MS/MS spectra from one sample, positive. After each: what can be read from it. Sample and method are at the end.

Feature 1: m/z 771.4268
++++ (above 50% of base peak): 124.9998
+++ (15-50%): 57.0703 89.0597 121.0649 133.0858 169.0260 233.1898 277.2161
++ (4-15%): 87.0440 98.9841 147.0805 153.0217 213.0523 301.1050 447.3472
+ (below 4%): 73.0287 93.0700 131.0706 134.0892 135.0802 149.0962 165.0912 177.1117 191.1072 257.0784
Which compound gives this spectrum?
Fragments with one fitting formula: 133.0858 C6H13O3+, 121.0649 C8H9O+, 89.0597 C4H9O2+, 87.0440 C4H7O2+, 57.0703 C4H9+. Formula: undetermined. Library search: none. Eluted at 5.8 min.

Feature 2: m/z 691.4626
++++ (above 50% of base peak): 89.0597 [C4H9O2+] 133.0859 [C6H13O3+]
+++ (15-50%): 57.0704 [C4H9+] 87.0441 [C4H7O2+] 121.0648 [C8H9O+] 233.1900 [C16H25O+] 277.2158 [C18H29O2+]
++ (4-15%): 131.0703 [C6H11O3+] 147.0804 [C10H11O+] 149.0961 [C10H13O+] 165.0911 [C10H13O2+] 177.1125 [C8H17O4+]
+ (below 4%): 73.0651 93.0699 135.0803 163.1118 175.0965 191.1066 193.1222 209.1172 259.2055 321.2419
Best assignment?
Tentatively Octoxynol-11, CC(C)(C)CC(C)(C)c1ccc(OCCOCCOCCOCCOCCOCCOCCOCCOCCOCCOCCO)cc1 (C36H66O12, [M+H]+). (p = 0.53). Eluted at 6.3 min.
Candidates for C36H66O12 [M+H]+, with the chance of each: Octoxynol-11, CC(C)(C)CC(C)(C)c1ccc(OCCOCCOCCOCCOCCOCCOCCOCCOCCOCCOCCO)cc1, p=53%; CCCCCCCCc1ccc(OCCOCCOCCOCCOCCOCCOCCOCCOCCOCCOCCO)cc1, p=5%; something else, p=42%

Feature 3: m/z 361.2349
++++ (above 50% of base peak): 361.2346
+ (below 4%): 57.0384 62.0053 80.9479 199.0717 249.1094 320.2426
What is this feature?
Ion C20H34NaO4+, likely [M+Na]+ of C20H34O4; structure open. Eluted at 6.9 min.

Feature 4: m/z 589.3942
++++ (above 50% of base peak): 57.0703 [C4H9+] 89.0597 [C4H9O2+] 133.0859 [C6H13O3+]
+++ (15-50%): 87.0441 [C4H7O2+] 121.0648 [C8H9O+] 219.1745 [C15H23O+] 263.2002 [C17H27O2+]
++ (4-15%): 131.0705 [C6H11O3+] 135.0801 [C9H11O+] 147.0806 [C10H11O+] 163.1121 [C11H15O+] 165.0909 [C10H13O2+] 177.1125 [C8H17O4+] 316.1854 317.1861 447.3469 [C28H47O4+]
+ (below 4%): 73.0651 93.0700 99.1168 107.0704 107.0853 149.0962 167.1067 191.1064 209.1176 211.1326 264.2033 307.2259
Which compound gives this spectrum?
Ion C31H57O10+, likely [M+H]+ of C31H56O10; structure open. (p = 0.89). Eluted at 6.1 min.

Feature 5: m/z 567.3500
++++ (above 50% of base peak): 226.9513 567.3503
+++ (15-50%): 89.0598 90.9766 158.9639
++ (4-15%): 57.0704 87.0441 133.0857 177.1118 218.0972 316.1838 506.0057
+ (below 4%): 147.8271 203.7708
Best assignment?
Composition C29H52NaO9+; not identified further. Another ion of the same compound would help confirm this. Eluted at 6.2 min.

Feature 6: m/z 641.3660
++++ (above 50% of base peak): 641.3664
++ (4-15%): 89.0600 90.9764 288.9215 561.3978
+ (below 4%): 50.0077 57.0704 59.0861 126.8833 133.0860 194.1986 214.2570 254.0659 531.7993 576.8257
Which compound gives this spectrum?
Composition C32H58KO10+; not identified further. Another ion of the same compound would help confirm this. Eluted at 6.5 min.

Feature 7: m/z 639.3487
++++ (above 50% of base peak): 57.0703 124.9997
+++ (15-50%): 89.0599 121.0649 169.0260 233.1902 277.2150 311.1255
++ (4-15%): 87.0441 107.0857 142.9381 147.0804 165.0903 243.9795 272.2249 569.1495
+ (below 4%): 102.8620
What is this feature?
Fragments with one fitting formula: 121.0649 C8H9O+, 89.0599 C4H9O2+, 87.0441 C4H7O2+, 57.0703 C4H9+. Formula: undetermined. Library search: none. Eluted at 5.8 min.

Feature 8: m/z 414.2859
++++ (above 50% of base peak): 57.0704 [C4H9+] 87.0442 [C4H7O2+] 103.0390 [C4H7O3+] 121.0648 [C8H9O+] 221.1176 [C13H17O3+] 271.1537 [C14H23O5+] 285.1330 [C14H21O6+]
+++ (15-50%): 89.0597 90.9765 133.0648 [C9H9O+] 133.0861 135.0805 [C9H11O+] 153.0910 [C9H13O2+] 165.0912 [C10H13O2+] 209.1170 [C12H17O3+] 239.1274 [C13H19O4+]
++ (4-15%): 80.9481 93.0699 [C7H9+] 149.0963 [C10H13O+] 159.0803 [C11H11O+] 161.0960 [C11H13O+] 172.9429 177.0914 [C11H13O2+] 179.1064 [C11H15O2+] 183.1018 [C10H15O3+] 190.9529 220.9344 227.1282 [C12H19O4+] 369.1627 383.2803
+ (below 4%): 95.0491 107.0854 147.0809 272.1550 277.2161 278.8935
Annotation?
Ion C22H40NO6+, likely [M+NH4]+ of C22H36O6; structure open. (p = 0.83). Eluted at 6.5 min.

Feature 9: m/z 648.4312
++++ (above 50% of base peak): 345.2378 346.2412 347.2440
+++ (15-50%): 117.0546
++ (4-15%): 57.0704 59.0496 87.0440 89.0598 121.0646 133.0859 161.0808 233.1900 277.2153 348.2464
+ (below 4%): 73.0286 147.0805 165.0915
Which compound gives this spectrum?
Composition C33H62NO11+; not identified further. A better scan would help confirm this. Some main peaks are unassigned, so the spectrum may be mixed. Eluted at 6.9 min.

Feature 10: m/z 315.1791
++++ (above 50% of base peak): 89.0598 [C4H9O2+ from *CCOCCO] 121.0649 [C8H9O+ from *CCOc1ccccc1]
+++ (15-50%): 93.0700 [C7H9+] 133.0862 [C6H13O3+ from *CCOCCOCCO] 149.0598 [C9H9O2+] 165.0912 [C10H13O2+ from *CCOCCOc1ccccc1]
++ (4-15%): 91.0542 [C7H7+] 95.0491 [C6H7O+ from *Oc1ccccc1] 147.0805 [C10H11O+]
+ (below 4%): 103.0543 105.0332 119.0490 122.0680 209.1171
Identity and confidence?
Likely 2-[2-[2-[2-(2-phenoxyethoxy)ethoxy]ethoxy]ethoxy]ethanol, OCCOCCOCCOCCOCCOc1ccccc1 (C16H26O6, [M+H]+). Likely class: Phenol ethers. (p = 0.72). Eluted at 6.5 min.
Candidates for C16H26O6 [M+H]+, with the chance of each: 2-[2-[2-[2-(2-phenoxyethoxy)ethoxy]ethoxy]ethoxy]ethanol, OCCOCCOCCOCCOCCOc1ccccc1, p=72%; something else, p=28%

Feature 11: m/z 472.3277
++++ (above 50% of base peak): 89.0598 121.0648 [C8H9O+] 133.0859
+++ (15-50%): 57.0704 [C4H9+] 85.1015 [C6H13+] 117.0547 [C5H9O3+] 165.0911 [C10H13O2+] 315.1795 [C16H27O6+]
++ (4-15%): 64.9778 71.0857 [C5H11+] 87.0438 [C4H7O2+] 90.9765 93.0698 [C7H9+] 147.0801 [C10H11O+] 177.1124 200.9513 209.1177 [C12H17O3+] 233.1898 [C16H25O+] 277.2158 [C18H29O2+]
+ (below 4%): 80.9479 90.0633 91.0541 121.1015 122.0679 134.0892 149.0957 161.0805 166.0948 261.2202 271.1542 298.0027 305.2474 316.1823 359.2051 447.3492 455.3376
Which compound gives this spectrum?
Ion C25H46NO7+, likely [M+NH4]+ of C25H42O7; structure open. (p = 0.75). Eluted at 7.0 min.
Candidates for C25H42O7 [M+NH4]+, with the chance of each: CC(C)(C)CC(C)(C)c1ccc(OCCOCCOCCOCCOCCOC=O)cc1 (in silico), p=17%; something else, p=83%

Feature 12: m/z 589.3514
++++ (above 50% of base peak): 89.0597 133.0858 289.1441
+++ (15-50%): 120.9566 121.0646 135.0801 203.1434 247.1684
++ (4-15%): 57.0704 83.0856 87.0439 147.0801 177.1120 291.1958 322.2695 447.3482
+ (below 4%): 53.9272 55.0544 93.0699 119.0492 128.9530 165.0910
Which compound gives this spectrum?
Fragments with one fitting formula: 133.0858 C6H13O3+, 121.0646 C8H9O+, 89.0597 C4H9O2+, 87.0439 C4H7O2+, 83.0856 C6H11+, 57.0704 C4H9+. Formula: undetermined. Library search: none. Eluted at 5.8 min.

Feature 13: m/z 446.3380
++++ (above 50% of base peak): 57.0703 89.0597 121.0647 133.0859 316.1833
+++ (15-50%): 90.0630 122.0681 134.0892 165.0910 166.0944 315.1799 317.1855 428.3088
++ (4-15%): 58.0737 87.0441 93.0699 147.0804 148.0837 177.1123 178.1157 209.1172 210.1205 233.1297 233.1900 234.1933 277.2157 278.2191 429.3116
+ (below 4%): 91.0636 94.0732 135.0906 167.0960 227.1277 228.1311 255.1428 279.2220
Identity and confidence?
Likely CC(C)(C)CC(C)(C)c1ccc(OCCOCCOCCOCCOCCO)cc1 (C24H42O6, [M+NH4]+). Likely class: Benzene and substituted derivatives. What was isolated is the M+2 isotope of that ion. (p = 0.71). Eluted at 6.4 min.

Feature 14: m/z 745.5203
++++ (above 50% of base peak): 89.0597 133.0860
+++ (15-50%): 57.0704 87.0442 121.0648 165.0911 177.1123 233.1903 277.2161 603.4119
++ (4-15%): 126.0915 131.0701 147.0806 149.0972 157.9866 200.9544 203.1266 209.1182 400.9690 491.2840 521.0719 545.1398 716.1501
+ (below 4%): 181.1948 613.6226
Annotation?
Fragments with one fitting formula: 133.0860 C6H13O3+, 126.0915 C7H12NO+, 121.0648 C8H9O+, 89.0597 C4H9O2+, 87.0442 C4H7O2+, 57.0704 C4H9+. Formula: undetermined. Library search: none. Eluted at 7.0 min.

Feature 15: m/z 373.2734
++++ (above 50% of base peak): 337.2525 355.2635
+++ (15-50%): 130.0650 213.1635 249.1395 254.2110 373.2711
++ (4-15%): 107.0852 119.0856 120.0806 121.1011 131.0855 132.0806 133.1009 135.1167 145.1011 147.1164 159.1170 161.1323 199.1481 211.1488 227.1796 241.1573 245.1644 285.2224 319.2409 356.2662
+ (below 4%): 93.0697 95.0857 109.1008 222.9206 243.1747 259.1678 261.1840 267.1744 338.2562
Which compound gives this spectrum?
Losses from the precursor: H2O to 355.2635, 2 H2O to 337.2525, 3 H2O to 319.2409. Fragments with one fitting formula: 161.1323 C12H17+, 159.1170 C12H15+, 147.1164 C11H15+, 145.1011 C11H13+, 135.1167 C10H15+, 133.1009 C10H13+, 132.0806 C9H10N+, 130.0650 C9H8N+, 121.1011 C9H13+, 120.0806 C8H10N+, 119.0856 C9H11+. Formula: undetermined. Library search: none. Eluted at 5.8 min.

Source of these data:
Species: Homo sapiens
Mass spectrometer: Q Exactive
Preparation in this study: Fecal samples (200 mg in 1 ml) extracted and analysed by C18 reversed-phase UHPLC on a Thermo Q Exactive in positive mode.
Treatment: stored in buffer
Material: stool
Method: C18 RP UHPLC positive, Q Exactive
Study: Neurogerm Core buffer-stored samples.
Tags: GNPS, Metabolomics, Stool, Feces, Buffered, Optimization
